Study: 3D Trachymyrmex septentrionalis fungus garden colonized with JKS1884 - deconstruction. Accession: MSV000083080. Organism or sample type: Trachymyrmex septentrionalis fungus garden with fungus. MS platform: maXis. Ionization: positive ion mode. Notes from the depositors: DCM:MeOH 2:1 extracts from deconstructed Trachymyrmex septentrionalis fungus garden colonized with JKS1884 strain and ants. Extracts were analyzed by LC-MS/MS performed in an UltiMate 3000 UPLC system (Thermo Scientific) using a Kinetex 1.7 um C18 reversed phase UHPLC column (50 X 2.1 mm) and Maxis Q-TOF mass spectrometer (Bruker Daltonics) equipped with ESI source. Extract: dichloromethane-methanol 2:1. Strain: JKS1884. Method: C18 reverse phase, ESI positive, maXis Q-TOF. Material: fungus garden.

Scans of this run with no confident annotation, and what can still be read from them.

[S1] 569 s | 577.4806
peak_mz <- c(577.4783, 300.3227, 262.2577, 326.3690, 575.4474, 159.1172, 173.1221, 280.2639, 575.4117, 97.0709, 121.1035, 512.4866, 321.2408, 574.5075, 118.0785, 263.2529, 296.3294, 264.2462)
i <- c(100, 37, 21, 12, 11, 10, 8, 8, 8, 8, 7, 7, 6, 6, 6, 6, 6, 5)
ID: Low-mass fragments fit 159.1172 C12H15+.

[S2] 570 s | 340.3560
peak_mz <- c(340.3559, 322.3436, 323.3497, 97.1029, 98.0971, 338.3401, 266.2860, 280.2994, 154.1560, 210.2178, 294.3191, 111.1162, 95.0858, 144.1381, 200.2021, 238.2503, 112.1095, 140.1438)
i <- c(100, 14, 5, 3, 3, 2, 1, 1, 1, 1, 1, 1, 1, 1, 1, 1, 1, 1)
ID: C22H46NO+; most likely C22H45NO as [M+H]+. No structure assigned.

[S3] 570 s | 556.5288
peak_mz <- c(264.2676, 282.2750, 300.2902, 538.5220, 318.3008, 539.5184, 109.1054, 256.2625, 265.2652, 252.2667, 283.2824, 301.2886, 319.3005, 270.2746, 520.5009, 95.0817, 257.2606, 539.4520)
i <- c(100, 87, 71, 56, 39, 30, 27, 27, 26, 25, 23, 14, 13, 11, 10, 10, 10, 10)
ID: Likely the lipid Cer 34:0;O3 (C34H69NO4, [M+H]+). Estimated probability 0.77.
Annotated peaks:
- 538.5220 C34H68NO3+ loss of H2O
- 318.3008 C18H40NO3+
- 301.2886 C22H37+
- 300.2902 C18H38NO2+
- 264.2676 C18H34N+
- 256.2625 C16H34NO+

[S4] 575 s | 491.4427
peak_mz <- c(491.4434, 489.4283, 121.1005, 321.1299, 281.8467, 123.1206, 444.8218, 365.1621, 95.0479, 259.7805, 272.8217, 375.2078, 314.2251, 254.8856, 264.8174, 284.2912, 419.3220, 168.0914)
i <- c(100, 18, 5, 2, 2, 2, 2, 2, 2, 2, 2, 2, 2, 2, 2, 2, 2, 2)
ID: Tentative composition C30H60NaO3+.

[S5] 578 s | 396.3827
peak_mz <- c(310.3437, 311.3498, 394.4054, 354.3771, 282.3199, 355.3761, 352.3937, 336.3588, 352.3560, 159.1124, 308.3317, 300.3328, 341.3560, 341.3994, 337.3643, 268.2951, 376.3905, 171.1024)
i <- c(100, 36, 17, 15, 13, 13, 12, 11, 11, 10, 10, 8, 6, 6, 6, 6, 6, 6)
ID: Tentative composition C25H50NO2+.

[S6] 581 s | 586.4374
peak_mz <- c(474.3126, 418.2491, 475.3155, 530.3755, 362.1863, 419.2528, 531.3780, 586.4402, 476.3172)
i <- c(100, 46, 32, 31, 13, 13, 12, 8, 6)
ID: C36H61NO3P+; most likely C36H60NO3P as [M+H]+. No structure assigned. Estimated probability 0.83.
Annotated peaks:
- 586.4402 C36H61NO3P+ (precursor)
- 530.3755 C32H53NO3P+ loss of C4H8
- 474.3126 C28H45NO3P+
- 418.2491 C24H37NO3P+
Possible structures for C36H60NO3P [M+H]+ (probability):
- CCCCN(CCCC)P(=O)(Oc1ccc(C(C)(C)C)cc1C(C)(C)C)Oc1ccc(C(C)(C)C)cc1C(C)(C)C (in silico), p=11%
- CC(C)(C)c1cc(C(C)(C)C)c(OP(N)(=O)Oc2c(C(C)(C)C)cc(C(C)(C)C)cc2C(C)(C)C)c(C(C)(C)C)c1 (in silico), p=3%
- other, p=86%

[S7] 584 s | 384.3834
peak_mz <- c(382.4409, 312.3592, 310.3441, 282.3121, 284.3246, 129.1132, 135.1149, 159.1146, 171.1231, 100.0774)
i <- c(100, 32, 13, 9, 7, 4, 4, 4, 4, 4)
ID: Composition C24H50NO2+; not identified further. Some main peaks are unassigned, so the spectrum may be mixed.

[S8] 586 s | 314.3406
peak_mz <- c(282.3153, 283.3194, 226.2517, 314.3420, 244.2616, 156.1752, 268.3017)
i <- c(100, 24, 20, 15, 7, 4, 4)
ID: Mass differences fit CH4O to 282.3153. Tentative formulas, best first: C20H44NO+, score 0.50. If right, neutral C20H43NO, [M+H]+. If C20H44NO+: fragment formulas: 282.3153 C19H40N+, 268.3017 C18H38N+, 156.1752 C10H22N+.
